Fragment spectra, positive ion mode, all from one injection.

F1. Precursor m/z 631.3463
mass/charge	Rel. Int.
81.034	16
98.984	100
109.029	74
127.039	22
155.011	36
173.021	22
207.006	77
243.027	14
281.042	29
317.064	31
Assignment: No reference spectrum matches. Formula candidates: C28H56O13P+ (score 0.71, explains 100%); C33H52NaO10+ (score 0.26, explains 100%). If right, neutral C28H55O13P, [M+H]+. Assuming C28H56O13P+: peaks explained: 317.064 C9H18O10P+, 281.042 C9H14O8P+, 243.027 C6H12O8P+, 207.006 C6H8O6P+, 173.021 C3H10O6P+, 155.011 C3H8O5P+, 127.039 C6H7O3+, 109.029 C6H5O2+, 98.984 H4O4P+, 81.034 C5H5O+. RT 5.4 min.

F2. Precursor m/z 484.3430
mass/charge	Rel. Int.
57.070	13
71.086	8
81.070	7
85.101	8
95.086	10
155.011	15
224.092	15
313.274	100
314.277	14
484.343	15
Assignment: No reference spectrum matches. Formula candidates: C30H46NO4+ (score 0.64, explains 76%). Assuming C30H46NO4+: main product ions: 313.274 C19H37O3+, 224.092 C11H14NO4+, 95.086 C7H11+, 85.101 C6H13+, 81.070 C6H9+, 71.086 C5H11+, 57.070 C4H9+. RT 5.4 min.

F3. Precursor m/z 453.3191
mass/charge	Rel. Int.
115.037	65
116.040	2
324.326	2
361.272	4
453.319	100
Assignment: Ion C24H46NaO6+, likely [M+Na]+ of C24H46O6; structure open. RT 5.4 min.
Fragment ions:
  115.037 C3H8NaO3+
  361.272 C21H38NaO3+ (C3H8O3 lost)
  453.319 C24H46NaO6+ (precursor)

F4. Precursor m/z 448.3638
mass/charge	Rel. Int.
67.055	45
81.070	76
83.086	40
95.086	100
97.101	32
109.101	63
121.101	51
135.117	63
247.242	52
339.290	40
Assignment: Tentatively Diglyceryl monooleate, CCCCCCCCC=CCCCCCCCC(=O)OCC(O)COCC(O)CO or a related isomer (C24H46O6, [M+NH4]+). RT 5.4 min.
Fragment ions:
  67.055 C5H7+
  81.070 C6H9+
  83.086 C6H11+
  95.086 C7H11+
  97.101 C7H13+
  109.101 C8H13+
  121.101 C9H13+
  135.117 C10H15+
  339.290 C21H39O3+
Ranked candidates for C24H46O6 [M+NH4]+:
  Diglyceryl monooleate, CCCCCCCCC=CCCCCCCCC(=O)OCC(O)COCC(O)CO 0.28
  [2-(2,3-dihydroxypropoxy)-3-hydroxypropyl] octadec-9-enoate, CCCCCCCCC=CCCCCCCCC(=O)OCC(CO)OCC(O)CO 0.09
  CCCCCCCCC=CCCCCCCCC(=O)OC(CO)COCC(O)CO 0.06
  something else 0.57

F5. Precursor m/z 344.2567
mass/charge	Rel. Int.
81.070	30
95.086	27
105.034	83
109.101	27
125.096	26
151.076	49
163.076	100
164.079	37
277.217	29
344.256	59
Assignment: Likely the lipid NAE 18:3 (C20H35NO2, [M+Na]+). Another ion of the same compound would help confirm this. RT 5.4 min.
Fragment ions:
  81.070 C6H9+
  95.086 C7H11+
  105.034 C7H5O+
  109.101 C8H13+
  125.096 C8H13O+
  151.076 C9H11O2+
  163.076 C10H11O2+
  277.217 C18H29O2+ (C2H6NNa lost)
  344.256 C20H35NNaO2+ (precursor)

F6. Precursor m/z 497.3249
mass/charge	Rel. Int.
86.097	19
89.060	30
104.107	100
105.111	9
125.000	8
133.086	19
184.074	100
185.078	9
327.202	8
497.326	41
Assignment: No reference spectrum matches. No formula scored well. Fragments with one fitting formula: 133.086 C6H13O3+, 104.107 C5H14NO+, 89.060 C4H9O2+, 86.097 C5H12N+. Commonly read as 133.086 (polyethylene glycol unit), 104.107 (choline), 89.060 (polyethylene glycol unit), though other structures fit. RT 5.4 min.

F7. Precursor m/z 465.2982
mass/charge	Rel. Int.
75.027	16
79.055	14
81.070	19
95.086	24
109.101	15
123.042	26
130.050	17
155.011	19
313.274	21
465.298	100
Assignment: Ion C28H42NaO4+, likely [M+Na]+ of C28H42O4; structure open. A better scan would help confirm this. RT 5.4 min.
Fragment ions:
  79.055 C6H7+
  81.070 C6H9+
  95.086 C7H11+
  109.101 C8H13+
  123.042 C5H8NaO2+
  313.274 C19H37O3+
  465.298 C28H42NaO4+ (precursor)

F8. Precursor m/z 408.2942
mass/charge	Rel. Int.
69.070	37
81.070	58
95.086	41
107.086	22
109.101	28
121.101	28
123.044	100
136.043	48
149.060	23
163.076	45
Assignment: Ion C24H42NO2S+, likely [M+H]+ of C24H41NO2S; structure open. A better scan would help confirm this. RT 5.4 min.
Fragment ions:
  69.070 C5H9+
  81.070 C6H9+
  95.086 C7H11+
  107.086 C8H11+
  109.101 C8H13+
  121.101 C9H13+
  123.044 C7H7O2+
  136.043 C4H10NO2S+
  149.060 C9H9O2+
  163.076 C10H11O2+
Ranked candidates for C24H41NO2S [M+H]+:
  COC(=O)C(N)CSCC=C(C)CCC=C(C)CCC=C(C)CCC=C(C)C 0.34
  COC(=O)C(CS)NCC=C(C)CCC=C(C)CCC=C(C)CCC=C(C)C 0.04
  COC(=O)C(N)CSC(C=C(C)CCC=C(C)C)CC=C(C)CCC=C(C)C 0.03
  something else 0.59

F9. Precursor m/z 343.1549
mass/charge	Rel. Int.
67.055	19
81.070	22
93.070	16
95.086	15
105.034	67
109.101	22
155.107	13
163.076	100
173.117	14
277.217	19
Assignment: Tentatively Di(propylene glycol) dibenzoate, CC(COCC(C)OC(=O)c1ccccc1)OC(=O)c1ccccc1 (C20H22O5, [M+H]+). RT 5.4 min.
Fragment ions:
  67.055 C5H7+
  81.070 C6H9+
  93.070 C7H9+
  95.086 C7H11+
  105.034 C7H5O+
  109.101 C8H13+
  155.107 C9H15O2+
  163.076 C10H11O2+
  173.117 C9H17O3+
Ranked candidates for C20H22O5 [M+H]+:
  Di(propylene glycol) dibenzoate, CC(COCC(C)OC(=O)c1ccccc1)OC(=O)c1ccccc1 0.55
  1-(1-benzoyloxypropoxy)propyl benzoate, CCC(OC(=O)c1ccccc1)OC(CC)OC(=O)c1ccccc1 0.13
  2-(2-benzoyloxypropoxy)propyl benzoate, CC(COC(=O)c1ccccc1)OCC(C)OC(=O)c1ccccc1 0.09
  3-(3-benzoyloxypropoxy)propyl benzoate, O=C(OCCCOCCCOC(=O)c1ccccc1)c1ccccc1 0.05
  2-(1-benzoyloxypropan-2-yloxy)propyl benzoate, CC(COC(=O)c1ccccc1)OC(C)COC(=O)c1ccccc1 0.03
  something else 0.15

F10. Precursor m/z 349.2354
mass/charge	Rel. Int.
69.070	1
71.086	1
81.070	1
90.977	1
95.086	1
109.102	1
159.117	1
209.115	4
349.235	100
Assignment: Ion formula probably C19H34NaO4+. RT 5.4 min.
Fragment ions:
  69.070 C5H9+
  71.086 C5H11+
  81.070 C6H9+
  95.086 C7H11+
  109.102 C8H13+
  159.117 C12H15+
  209.115 C10H18NaO3+
  349.235 C19H34NaO4+ (precursor)

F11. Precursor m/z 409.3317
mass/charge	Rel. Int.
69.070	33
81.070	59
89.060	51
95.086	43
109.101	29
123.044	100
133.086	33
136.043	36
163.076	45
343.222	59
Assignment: Ion formula probably C25H45O4+. Another ion of the same compound would help confirm this. RT 5.5 min.
Fragment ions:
  69.070 C5H9+
  81.070 C6H9+
  95.086 C7H11+
  109.101 C8H13+
  123.044 C7H7O2+
  163.076 C10H11O2+

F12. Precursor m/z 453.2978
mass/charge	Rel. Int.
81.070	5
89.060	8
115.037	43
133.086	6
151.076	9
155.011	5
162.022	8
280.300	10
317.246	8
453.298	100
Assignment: Ion C27H42NaO4+, likely [M+Na]+ of C27H42O4; structure open. Another ion of the same compound would help confirm this. RT 5.5 min.
Fragment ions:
  81.070 C6H9+
  115.037 C3H8NaO3+
  151.076 C9H11O2+
  317.246 C19H34NaO2+
  453.298 C27H42NaO4+ (precursor)

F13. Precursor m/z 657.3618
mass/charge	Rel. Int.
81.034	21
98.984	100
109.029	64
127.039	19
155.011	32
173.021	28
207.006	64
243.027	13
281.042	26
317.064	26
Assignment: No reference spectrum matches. Formula candidates: C30H58O13P+ (score 0.35, explains 100%); C35H54NaO10+ (score 0.17, explains 100%). Fragments with one fitting formula: 127.039 C6H7O3+, 109.029 C6H5O2+, 81.034 C5H5O+. RT 5.5 min.

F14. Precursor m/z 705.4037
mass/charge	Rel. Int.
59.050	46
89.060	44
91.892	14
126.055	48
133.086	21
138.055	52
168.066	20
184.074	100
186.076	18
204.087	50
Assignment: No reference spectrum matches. No formula scored well. Fragments with one fitting formula: 168.066 C8H10NO3+, 138.055 C7H8NO2+, 133.086 C6H13O3+, 126.055 C6H8NO2+, 89.060 C4H9O2+, 59.050 C3H7O+. Commonly read as 133.086 (polyethylene glycol unit), 89.060 (polyethylene glycol unit), though other structures fit. RT 5.5 min.

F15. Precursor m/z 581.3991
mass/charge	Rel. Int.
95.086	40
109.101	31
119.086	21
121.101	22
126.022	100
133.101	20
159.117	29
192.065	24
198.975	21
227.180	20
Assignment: Ion formula probably C32H57N2O5S+. RT 5.5 min.
Fragment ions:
  95.086 C7H11+
  109.101 C8H13+
  119.086 C9H11+
  121.101 C9H13+
  126.022 C2H8NO3S+
  133.101 C10H13+
  159.117 C12H15+
  192.065 C10H10NO3+
  227.180 C17H23+

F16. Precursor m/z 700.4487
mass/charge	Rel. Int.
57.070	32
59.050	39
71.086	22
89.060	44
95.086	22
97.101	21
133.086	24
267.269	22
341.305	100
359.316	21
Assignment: Ion formula probably C33H66NO14+. RT 5.5 min.
Fragment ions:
  57.070 C4H9+
  59.050 C3H7O+
  71.086 C5H11+
  89.060 C4H9O2+
  95.086 C7H11+
  97.101 C7H13+
  133.086 C6H13O3+
  267.269 C18H35O+
  341.305 C21H41O3+
  359.316 C21H43O4+

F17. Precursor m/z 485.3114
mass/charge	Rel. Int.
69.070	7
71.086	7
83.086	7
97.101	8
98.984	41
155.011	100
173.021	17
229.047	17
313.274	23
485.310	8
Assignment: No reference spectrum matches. No formula scored well. Fragments with one fitting formula: 97.101 C7H13+, 83.086 C6H11+, 71.086 C5H11+, 69.070 C5H9+. RT 5.5 min.

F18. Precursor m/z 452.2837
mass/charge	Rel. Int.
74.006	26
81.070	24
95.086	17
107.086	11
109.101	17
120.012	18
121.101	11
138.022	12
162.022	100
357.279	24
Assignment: Tentatively CC(=O)NC(CS(=O)CC=C(C)CCC=C(C)CCC=C(C)CCC=C(C)C)C(=O)O (C25H41NO4S, [M+H]+). RT 5.5 min.
Fragment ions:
  74.006 C2H4NS+
  81.070 C6H9+
  95.086 C7H11+
  107.086 C8H11+
  109.101 C8H13+
  120.012 C3H6NO2S+
  121.101 C9H13+
  138.022 C3H8NO3S+
  162.022 C5H8NO3S+
  357.279 C24H37O2+ (CH5NO2S lost)
Ranked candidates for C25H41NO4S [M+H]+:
  CC(=O)NC(CS(=O)CC=C(C)CCC=C(C)CCC=C(C)CCC=C(C)C)C(=O)O 0.52
  something else 0.48

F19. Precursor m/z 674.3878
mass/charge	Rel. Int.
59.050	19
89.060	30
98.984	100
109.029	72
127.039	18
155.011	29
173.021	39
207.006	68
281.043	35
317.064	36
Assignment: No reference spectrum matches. Formula candidates: C30H61NO13P+ (score 0.38, explains 100%); C35H57NNaO10+ (score 0.08, explains 100%). Fragments with one fitting formula: 127.039 C6H7O3+, 109.029 C6H5O2+, 89.060 C4H9O2+, 59.050 C3H7O+. Commonly read as 89.060 (polyethylene glycol unit), though other structures fit. RT 5.5 min.

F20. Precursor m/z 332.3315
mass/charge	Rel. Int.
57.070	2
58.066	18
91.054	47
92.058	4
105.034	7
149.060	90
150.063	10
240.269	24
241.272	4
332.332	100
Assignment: The ion is C23H42N+. RT 5.5 min.

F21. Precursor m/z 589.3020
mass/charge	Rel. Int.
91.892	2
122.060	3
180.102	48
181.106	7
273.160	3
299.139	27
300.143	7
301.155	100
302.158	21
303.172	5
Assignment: Ion C33H41N4O6+, likely [M+H]+ of C33H40N4O6; structure open. RT 5.5 min.
Fragment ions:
  180.102 C10H14NO2+
  299.139 C17H19N2O3+
  301.155 C17H21N2O3+
Ranked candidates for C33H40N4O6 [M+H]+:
  C=CC1=C(C)C(Cc2[nH]c(Cc3[nH]c(CC4NC(=O)C(C)=C4C=C)c(C)c3CCC(=O)O)c(CCC(=O)O)c2C)NC1=O 0.30
  C=CC1=C(C)C(Cc2[nH]c(Cc3[nH]c(CC4NC(=O)C(C=C)=C4C)c(C)c3CCC(=O)O)c(CCC(=O)O)c2C)NC1=O (in silico) 0.03
  something else 0.67

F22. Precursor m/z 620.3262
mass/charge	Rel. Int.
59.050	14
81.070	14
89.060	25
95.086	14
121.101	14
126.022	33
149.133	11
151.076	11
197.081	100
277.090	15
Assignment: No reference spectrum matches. No formula scored well. Fragments with one fitting formula: 151.076 C9H11O2+, 149.133 C11H17+, 121.101 C9H13+, 95.086 C7H11+, 89.060 C4H9O2+, 81.070 C6H9+, 59.050 C3H7O+. Commonly read as 89.060 (polyethylene glycol unit), though other structures fit. RT 5.5 min.

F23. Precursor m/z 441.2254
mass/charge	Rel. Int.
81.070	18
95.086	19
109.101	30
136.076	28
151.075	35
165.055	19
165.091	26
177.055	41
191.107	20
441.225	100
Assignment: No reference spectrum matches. No formula scored well. Fragments with one fitting formula: 165.091 C10H13O2+, 136.076 C8H10NO+, 109.101 C8H13+, 95.086 C7H11+, 81.070 C6H9+. Commonly read as 136.076 (tyrosine immonium), though other structures fit. RT 5.5 min.

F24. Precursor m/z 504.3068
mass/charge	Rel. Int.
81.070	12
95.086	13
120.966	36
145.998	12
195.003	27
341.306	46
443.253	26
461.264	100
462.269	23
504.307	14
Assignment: Likely the lipid LPE 18:0 (C23H48NO7P, [M+Na]+). RT 5.6 min.
Fragment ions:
  81.070 C6H9+
  95.086 C7H11+
  145.998 C2H6NNaO3P+
  195.003 C3H9NaO6P+
  341.306 C21H41O3+
  443.253 C21H41NaO6P+ (C2H7NO lost)
  461.264 C21H43NaO7P+ (C2H5N lost)
  504.307 C23H48NNaO7P+ (precursor)

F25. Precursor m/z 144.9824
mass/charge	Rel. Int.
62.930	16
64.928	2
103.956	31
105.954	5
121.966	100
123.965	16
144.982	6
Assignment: Likely inorganic or metal-containing ion. RT 5.6 min.

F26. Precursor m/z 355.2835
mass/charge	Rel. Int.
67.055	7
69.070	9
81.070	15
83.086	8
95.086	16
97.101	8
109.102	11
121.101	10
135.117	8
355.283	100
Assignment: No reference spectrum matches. No formula scored well. Fragments with one fitting formula: 135.117 C10H15+, 121.101 C9H13+, 109.102 C8H13+, 97.101 C7H13+, 95.086 C7H11+, 83.086 C6H11+, 81.070 C6H9+, 69.070 C5H9+, 67.055 C5H7+. RT 5.6 min.

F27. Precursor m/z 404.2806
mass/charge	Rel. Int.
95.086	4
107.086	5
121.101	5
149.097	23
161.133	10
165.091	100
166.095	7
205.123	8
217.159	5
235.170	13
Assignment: Tentatively 9'-Carboxy-alpha-tocotrienol, CC(=CCCC1(C)CCc2c(C)c(O)c(C)c(C)c2O1)CCC=C(C)C(=O)O (C24H34O4, [M+NH4]+). RT 5.6 min.
Fragment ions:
  95.086 C7H11+
  107.086 C8H11+
  121.101 C9H13+
  149.097 C10H13O+
  161.133 C12H17+
  165.091 C10H13O2+
  205.123 C13H17O2+
  217.159 C15H21O+
  235.170 C15H23O2+
Ranked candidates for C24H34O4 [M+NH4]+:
  9'-Carboxy-alpha-tocotrienol, CC(=CCCC1(C)CCc2c(C)c(O)c(C)c(C)c2O1)CCC=C(C)C(=O)O 0.53
  something else 0.47

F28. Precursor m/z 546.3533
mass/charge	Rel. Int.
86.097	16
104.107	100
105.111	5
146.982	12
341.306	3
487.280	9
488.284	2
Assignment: Ion C26H54NNaO7P+, likely [M+Na]+ of C26H54NO7P; structure open. RT 5.6 min.
Fragment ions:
  86.097 C5H12N+
  104.107 C5H14NO+
  146.982 C2H5NaO4P+
  487.280 C23H45NaO7P+ (C3H9N lost)

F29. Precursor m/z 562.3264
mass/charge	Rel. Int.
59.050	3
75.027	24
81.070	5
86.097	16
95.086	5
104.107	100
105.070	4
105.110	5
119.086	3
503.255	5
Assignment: Likely the lipid LPC 18:0 (C26H54NO7P, [M+K]+). RT 5.6 min.
Fragment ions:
  81.070 C6H9+
  86.097 C5H12N+
  95.086 C7H11+
  104.107 C5H14NO+
  105.070 C8H9+
  503.255 C23H45KO7P+ (C3H9N lost)

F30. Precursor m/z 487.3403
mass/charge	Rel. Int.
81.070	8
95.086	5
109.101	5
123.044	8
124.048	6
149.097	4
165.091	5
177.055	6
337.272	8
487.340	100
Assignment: Ion formula probably C28H48NaO5+. A better scan would help confirm this. RT 5.6 min.
Fragment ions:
  81.070 C6H9+
  95.086 C7H11+
  109.101 C8H13+
  123.044 C7H7O2+
  149.097 C10H13O+
  165.091 C10H13O2+
  177.055 C10H9O3+
  337.272 C19H38NaO3+
  487.340 C28H48NaO5+ (precursor)

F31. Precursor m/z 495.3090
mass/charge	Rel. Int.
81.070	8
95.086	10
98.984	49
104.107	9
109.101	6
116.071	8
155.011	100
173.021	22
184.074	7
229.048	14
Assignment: Ion C24H48O8P+, likely [M+H]+ of C24H47O8P; structure open. Class: Glycerophospholipids. RT 5.6 min.
Fragment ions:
  81.070 C6H9+
  95.086 C7H11+
  98.984 H4O4P+
  109.101 C8H13+
  155.011 C3H8O5P+
  173.021 C3H10O6P+
  229.048 C6H14O7P+

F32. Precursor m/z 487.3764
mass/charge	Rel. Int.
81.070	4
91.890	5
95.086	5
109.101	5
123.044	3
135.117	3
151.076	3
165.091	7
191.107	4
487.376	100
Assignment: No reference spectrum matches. No formula scored well. Fragments with one fitting formula: 165.091 C10H13O2+, 151.076 C9H11O2+, 135.117 C10H15+, 123.044 C7H7O2+, 109.101 C8H13+, 95.086 C7H11+, 81.070 C6H9+. RT 5.6 min.

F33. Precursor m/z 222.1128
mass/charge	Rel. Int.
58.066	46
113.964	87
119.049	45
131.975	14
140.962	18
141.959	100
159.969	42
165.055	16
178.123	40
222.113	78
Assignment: Ion formula probably C12H16NO3+. May be an in-source fragment. Much of the strong signal is not assigned to this ion. RT 5.7 min.

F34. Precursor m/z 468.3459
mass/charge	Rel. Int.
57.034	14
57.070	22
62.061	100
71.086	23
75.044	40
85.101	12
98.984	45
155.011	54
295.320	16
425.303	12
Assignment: A weak lead: LPE O-18:0, C23H50NO6P, [M+H]+. RT 5.7 min.
Fragment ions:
  57.034 C3H5O+
  57.070 C4H9+
  62.061 C2H8NO+
  71.086 C5H11+
  75.044 C3H7O2+
  85.101 C6H13+
  98.984 H4O4P+
  155.011 C3H8O5P+
  425.303 C21H46O6P+ (C2H5N lost)

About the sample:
Source: Mus musculus
Mass spectrometer: Q Exactive
Preparation in this study: Feces extracted with cold 50% methanol (10 uL per mg), bead homogenized. UHPLC Kinetex C18, water/acetonitrile with 0.1% formic acid, 10 min gradient, Q Exactive, positive ESI, DDA.
Material: feces
Method: C18 positive mode DDA Q Exactive
Dataset: Maternal Infant Mouse Antibiotics
